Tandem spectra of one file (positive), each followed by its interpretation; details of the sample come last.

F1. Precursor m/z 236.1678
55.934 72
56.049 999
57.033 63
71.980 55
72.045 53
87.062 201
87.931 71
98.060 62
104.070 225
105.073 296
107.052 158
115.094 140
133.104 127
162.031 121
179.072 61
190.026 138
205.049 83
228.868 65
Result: Formula candidates: C11H26NO2S+, score 0.40. Fragments with one fitting formula: 104.070 C4H10NO2+. Observed at 5.8 min.

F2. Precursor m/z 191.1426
55.018 36
55.934 28
67.054 38
77.038 86 C6H5+
78.046 38
79.054 535 C6H7+
89.038 61 C7H5+
90.046 114 C7H6+•
91.054 712 C7H7+
92.062 174 C7H8+•
95.049 241 C6H7O+
102.046 146 C8H6+•
103.054 621 C8H7+
105.033 341 C7H5O+
105.070 348 C8H9+
109.065 53 C7H9O+
109.101 32
115.054 33
116.966 28
117.033 61
118.041 263
119.049 861 C8H7O+
120.057 464 C8H8O+•
123.080 36
130.041 63
131.049 59
132.057 861
133.028 531
133.065 192 C9H9O+
135.080 49 C9H11O+
146.036 41
147.044 219
148.052 999
160.052 129
163.075 903
176.047 32
Result: Tentative composition C13H19O+. This ion alone may not settle the call. (p = 0.89). Observed at 5.8 min.

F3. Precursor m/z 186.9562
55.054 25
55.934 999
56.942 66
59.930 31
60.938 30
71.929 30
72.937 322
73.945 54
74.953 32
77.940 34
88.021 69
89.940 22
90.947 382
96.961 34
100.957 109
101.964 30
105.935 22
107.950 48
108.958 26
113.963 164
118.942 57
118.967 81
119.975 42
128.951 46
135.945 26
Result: Reads as inorganic or metal-containing ion. (p = 0.80). Observed at 5.9 min.

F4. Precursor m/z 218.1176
55.054 130 C4H7+
55.934 36
70.065 33
72.081 133 C4H10N+
91.054 50 C7H7+
96.961 20
98.060 140 C5H8NO+
119.049 244 C8H7O+
128.951 33
147.044 999 C9H7O2+
218.118 27 C13H16NO2+ precursor
Result: [M+H]+ of C13H15NO2; best candidate, uncertain: 3-(4-hydroxyphenyl)-1-pyrrolidin-1-ylprop-2-en-1-one, O=C(C=Cc1ccc(O)cc1)N1CCCC1. Class: Cinnamic acids and derivatives. (p = 0.63). Observed at 5.9 min.
Structure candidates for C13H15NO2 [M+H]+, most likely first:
  3-(4-hydroxyphenyl)-1-pyrrolidin-1-ylprop-2-en-1-one, O=C(C=Cc1ccc(O)cc1)N1CCCC1 (63%)
  none of these (37%)

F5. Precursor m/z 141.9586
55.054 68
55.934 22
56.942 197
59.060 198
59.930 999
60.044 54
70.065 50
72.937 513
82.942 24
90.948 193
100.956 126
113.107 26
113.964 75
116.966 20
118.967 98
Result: Reads as inorganic or metal-containing ion. (p = 0.80). Observed at 5.9 min.

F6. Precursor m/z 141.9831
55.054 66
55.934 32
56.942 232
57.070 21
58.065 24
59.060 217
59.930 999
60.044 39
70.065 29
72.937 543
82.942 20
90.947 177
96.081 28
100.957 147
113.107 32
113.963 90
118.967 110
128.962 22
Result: Reads as inorganic or metal-containing ion. (p = 0.80). Observed at 5.9 min.

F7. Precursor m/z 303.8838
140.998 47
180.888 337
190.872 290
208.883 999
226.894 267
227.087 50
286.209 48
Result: Reads as inorganic or metal-containing ion. (p = 0.80). Observed at 5.9 min.

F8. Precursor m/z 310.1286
67.054 25
69.070 289 C5H9+
70.065 25
84.081 200 C5H10N+
86.096 214 C5H12N+
98.060 20
110.060 30
112.075 999 C6H10NO+
121.028 37
123.044 21
149.023 112 C8H5O3+
206.117 137 C12H16NO2+
234.112 694 C13H16NO3+
Result: C15H20NO6+; most likely C15H19NO6 as [M+H]+. No structure assigned. (p = 0.78). Observed at 5.9 min.

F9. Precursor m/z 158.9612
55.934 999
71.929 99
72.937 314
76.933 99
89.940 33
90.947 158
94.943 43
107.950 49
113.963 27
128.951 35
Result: Reads as inorganic or metal-containing ion. (p = 0.80). Observed at 5.9 min.

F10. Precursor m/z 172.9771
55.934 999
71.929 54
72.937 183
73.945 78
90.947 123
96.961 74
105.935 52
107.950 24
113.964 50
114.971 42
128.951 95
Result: Reads as inorganic or metal-containing ion. (p = 0.80). Observed at 5.9 min.

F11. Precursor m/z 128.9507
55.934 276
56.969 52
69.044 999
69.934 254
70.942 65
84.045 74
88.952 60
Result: Tentative composition C2H3Cl2O2+. This spectrum alone may not be enough to confirm it. Some main peaks are unassigned, so the spectrum may be mixed. Observed at 5.9 min.

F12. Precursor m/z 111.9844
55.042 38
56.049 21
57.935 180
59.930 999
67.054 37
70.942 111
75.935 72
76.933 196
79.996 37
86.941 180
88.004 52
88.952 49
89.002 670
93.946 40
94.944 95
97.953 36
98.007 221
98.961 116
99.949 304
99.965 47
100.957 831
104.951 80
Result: Reads as inorganic or metal-containing ion. (p = 0.80). Observed at 6.0 min.

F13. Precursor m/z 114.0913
55.018 105 C3H3O+
55.054 221 C4H7+
55.934 37
56.049 61 C3H6N+
58.065 150 C3H8N+
67.054 66 C5H7+
68.049 98 C4H6N+
69.033 36
69.070 334 C5H9+
70.065 34
71.049 28
72.081 59 C4H10N+
72.937 999
79.054 502 C6H7+
85.076 23
86.060 64 C4H8NO+
86.096 30
90.947 441
95.049 39
96.081 154 C6H10N+
97.065 50 C6H9O+
108.958 40
114.091 574 C6H12NO+ precursor
Result: C6H12NO+; most likely C6H11NO as [M+H]+. No structure assigned. (p = 0.78). Observed at 6.0 min.
Structure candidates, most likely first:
  Caprolactam, OC1=NCCCCC1 as [M+H]+ (12%)
  Aminocaproic acid, NCCCCCC(=O)O as [M+H-H2O]+ (4%)
  Leucine, CC(C)CC(N)C(=O)O as [M+H-H2O]+ (4%)
  3-iminohexan-2-one, CCCC(=N)C(C)=O as [M+H]+ (3%)
  none of these (77%)

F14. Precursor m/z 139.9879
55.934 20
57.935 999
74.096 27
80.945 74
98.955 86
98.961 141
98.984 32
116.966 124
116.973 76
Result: Reads as inorganic or metal-containing ion. (p = 0.80). Observed at 6.0 min.

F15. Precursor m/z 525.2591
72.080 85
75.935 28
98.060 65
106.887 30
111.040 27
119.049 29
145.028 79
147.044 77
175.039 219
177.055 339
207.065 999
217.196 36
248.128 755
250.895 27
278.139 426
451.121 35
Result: Fragments with one fitting formula: 98.060 C5H8NO+, 72.080 C4H10N+. Observed at 6.0 min.

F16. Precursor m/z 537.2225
98.060 405 C5H8NO+
211.096 26
293.081 40 C18H13O4+
321.076 64 C19H13O5+
336.063 22
337.070 702 C19H13O6+
349.069 53 C20H13O6+
352.057 367 C19H12O7+•
367.081 999 C20H15O7+
420.145 37
438.154 449 C24H24NO7+
466.146 28
Result: Tentative composition C29H33N2O8+. (p = 0.51). Observed at 6.1 min.

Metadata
Sample origin: Piper
Acquired on: Orbitrap ID-X
Preparation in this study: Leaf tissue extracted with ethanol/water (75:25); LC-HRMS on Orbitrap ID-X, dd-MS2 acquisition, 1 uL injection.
Sample metadata: method: LC-HRMS Orbitrap ID-X, dd-MS2, 1 uL injection; extract: ethanol/water 75:25; material: leaf
Dataset: Piper Plants LC-HRMS Screening
MassIVE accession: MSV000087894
